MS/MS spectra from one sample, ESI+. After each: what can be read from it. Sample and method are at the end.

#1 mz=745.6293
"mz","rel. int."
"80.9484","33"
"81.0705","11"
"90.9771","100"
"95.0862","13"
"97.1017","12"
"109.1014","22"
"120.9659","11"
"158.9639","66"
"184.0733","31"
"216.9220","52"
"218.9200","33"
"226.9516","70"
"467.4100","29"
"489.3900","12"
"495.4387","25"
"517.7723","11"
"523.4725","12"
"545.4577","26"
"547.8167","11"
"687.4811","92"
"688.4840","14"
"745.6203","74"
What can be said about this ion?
Fragments with one fitting formula: 109.1014 C8H13+, 97.1017 C7H13+, 95.0862 C7H11+. No formula scored well. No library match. RT 75.4 min.

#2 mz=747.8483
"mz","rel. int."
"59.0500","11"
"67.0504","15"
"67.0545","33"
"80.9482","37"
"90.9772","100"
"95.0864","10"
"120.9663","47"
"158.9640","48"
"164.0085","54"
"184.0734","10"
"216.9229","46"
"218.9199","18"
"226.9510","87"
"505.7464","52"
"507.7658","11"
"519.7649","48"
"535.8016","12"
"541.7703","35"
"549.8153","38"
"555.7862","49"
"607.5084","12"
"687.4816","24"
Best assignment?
Fragments with one fitting formula: 67.0545 C5H7+. No formula scored well. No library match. RT 75.5 min.

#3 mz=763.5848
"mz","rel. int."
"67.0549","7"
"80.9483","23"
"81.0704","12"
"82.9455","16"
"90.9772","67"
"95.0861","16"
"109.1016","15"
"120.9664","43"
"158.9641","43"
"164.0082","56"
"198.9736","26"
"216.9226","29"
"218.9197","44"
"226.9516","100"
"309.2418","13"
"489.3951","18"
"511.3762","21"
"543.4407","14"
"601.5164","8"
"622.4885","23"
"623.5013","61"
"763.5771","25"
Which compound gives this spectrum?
Fragments with one fitting formula: 109.1016 C8H13+, 95.0861 C7H11+, 81.0704 C6H9+. No formula scored well. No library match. RT 75.6 min.

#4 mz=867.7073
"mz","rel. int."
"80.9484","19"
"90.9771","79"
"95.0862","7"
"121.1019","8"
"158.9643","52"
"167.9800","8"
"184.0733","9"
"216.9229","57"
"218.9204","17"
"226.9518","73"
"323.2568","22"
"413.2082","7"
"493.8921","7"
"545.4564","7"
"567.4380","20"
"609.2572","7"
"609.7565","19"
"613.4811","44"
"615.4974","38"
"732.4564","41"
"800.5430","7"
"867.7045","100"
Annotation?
Fragments: 615.4974 C37H68NaO5+, 613.4811 C37H66NaO5+, 323.2568 C18H36NaO3+, 121.1019 C9H13+. Ion formula C53H96NaO7+; adduct and structure open. Much of the strong signal is not assigned to this ion. RT 75.7 min.

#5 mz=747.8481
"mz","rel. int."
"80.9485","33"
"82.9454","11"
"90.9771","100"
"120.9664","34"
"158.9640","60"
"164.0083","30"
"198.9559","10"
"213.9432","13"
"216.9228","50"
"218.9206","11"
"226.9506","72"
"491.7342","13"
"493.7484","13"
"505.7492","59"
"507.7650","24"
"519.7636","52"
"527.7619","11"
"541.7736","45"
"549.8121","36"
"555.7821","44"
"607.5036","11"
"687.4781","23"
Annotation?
No formula scored well. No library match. RT 76.5 min.

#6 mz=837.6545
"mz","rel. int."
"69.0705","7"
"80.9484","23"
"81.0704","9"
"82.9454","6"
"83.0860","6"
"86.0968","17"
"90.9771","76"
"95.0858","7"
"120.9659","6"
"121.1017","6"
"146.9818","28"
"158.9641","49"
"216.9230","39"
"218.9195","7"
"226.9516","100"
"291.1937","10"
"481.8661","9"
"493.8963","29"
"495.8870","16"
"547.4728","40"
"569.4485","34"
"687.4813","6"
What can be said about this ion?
Fragments with one fitting formula: 86.0968 C5H12N+, 81.0704 C6H9+, 69.0705 C5H9+. No formula scored well. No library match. RT 76.7 min.

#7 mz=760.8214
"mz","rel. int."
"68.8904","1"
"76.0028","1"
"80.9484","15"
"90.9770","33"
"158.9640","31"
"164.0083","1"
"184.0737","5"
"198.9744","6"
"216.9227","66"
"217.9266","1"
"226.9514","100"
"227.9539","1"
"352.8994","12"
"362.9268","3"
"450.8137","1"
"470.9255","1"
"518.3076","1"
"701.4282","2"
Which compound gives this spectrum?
Reads as salt cluster ion (C10H10O20ClNa12+). Confidence 0.74. RT 76.8 min.

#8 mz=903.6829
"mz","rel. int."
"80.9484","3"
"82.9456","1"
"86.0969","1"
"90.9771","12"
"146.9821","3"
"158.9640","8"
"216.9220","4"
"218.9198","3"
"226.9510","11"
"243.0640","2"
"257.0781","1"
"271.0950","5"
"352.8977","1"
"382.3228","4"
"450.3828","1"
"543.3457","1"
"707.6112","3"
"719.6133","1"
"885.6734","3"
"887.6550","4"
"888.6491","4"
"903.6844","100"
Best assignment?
Mass differences fit H2O to 885.6734. Fragments with one fitting formula: 86.0969 C5H12N+. No formula scored well. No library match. RT 77.1 min.

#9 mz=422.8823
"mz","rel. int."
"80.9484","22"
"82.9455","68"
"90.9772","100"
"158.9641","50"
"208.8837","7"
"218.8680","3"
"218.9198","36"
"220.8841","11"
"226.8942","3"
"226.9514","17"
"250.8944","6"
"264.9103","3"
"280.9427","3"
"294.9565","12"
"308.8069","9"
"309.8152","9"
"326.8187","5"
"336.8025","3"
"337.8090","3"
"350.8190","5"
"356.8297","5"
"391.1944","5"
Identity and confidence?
Likely inorganic or metal-containing ion. Confidence 0.80. RT 77.1 min.

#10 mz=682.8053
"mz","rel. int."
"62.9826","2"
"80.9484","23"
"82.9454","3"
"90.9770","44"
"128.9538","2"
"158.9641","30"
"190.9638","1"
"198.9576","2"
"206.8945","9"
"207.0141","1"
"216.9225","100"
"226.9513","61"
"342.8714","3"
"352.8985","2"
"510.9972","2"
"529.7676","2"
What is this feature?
Likely inorganic or metal-containing ion. Confidence 0.80. RT 77.4 min.

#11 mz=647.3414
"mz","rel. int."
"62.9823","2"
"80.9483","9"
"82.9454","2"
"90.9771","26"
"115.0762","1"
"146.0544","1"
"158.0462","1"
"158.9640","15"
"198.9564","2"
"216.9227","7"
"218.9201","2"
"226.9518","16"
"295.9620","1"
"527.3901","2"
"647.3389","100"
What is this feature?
Fragments with one fitting formula: 158.0462 C7H4N5+, 115.0762 C6H11O2+. No formula scored well. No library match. RT 77.7 min.

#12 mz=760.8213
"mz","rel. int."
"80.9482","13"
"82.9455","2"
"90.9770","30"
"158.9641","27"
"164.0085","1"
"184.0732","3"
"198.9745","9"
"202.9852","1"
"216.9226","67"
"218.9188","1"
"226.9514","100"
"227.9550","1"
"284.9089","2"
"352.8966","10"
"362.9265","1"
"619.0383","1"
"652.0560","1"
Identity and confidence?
Reads as salt cluster ion (C10H10O20ClNa12+). Confidence 0.74. RT 77.9 min.

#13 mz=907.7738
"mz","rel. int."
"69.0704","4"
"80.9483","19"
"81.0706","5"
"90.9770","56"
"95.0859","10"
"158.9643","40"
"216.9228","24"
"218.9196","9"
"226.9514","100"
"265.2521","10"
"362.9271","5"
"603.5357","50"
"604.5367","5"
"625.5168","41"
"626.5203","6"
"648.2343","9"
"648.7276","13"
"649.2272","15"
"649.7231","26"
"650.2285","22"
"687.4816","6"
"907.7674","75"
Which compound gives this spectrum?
Fragments with one fitting formula: 95.0859 C7H11+, 81.0706 C6H9+. No formula scored well. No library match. RT 78.1 min.

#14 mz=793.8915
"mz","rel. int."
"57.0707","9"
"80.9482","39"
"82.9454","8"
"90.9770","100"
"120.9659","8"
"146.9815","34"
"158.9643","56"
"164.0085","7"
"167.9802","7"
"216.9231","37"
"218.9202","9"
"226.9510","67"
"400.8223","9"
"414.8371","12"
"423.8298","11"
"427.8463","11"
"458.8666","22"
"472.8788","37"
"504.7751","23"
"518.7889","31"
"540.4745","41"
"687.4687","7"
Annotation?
No formula scored well. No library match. RT 78.2 min.

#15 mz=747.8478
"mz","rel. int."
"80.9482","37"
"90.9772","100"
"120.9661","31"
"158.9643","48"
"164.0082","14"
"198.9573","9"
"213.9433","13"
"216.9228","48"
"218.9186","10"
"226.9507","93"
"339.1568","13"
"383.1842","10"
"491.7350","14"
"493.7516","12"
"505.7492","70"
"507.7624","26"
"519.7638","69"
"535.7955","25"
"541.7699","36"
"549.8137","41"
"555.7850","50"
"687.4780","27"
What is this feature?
No formula scored well. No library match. RT 78.7 min.

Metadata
Organism or sample type: Bathymodiolus brooksi
Mass spectrometer: Q Exactive
Preparation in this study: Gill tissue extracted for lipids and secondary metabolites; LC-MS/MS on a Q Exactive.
Material: gill tissue
Title: Bathymodiolus comp
MassIVE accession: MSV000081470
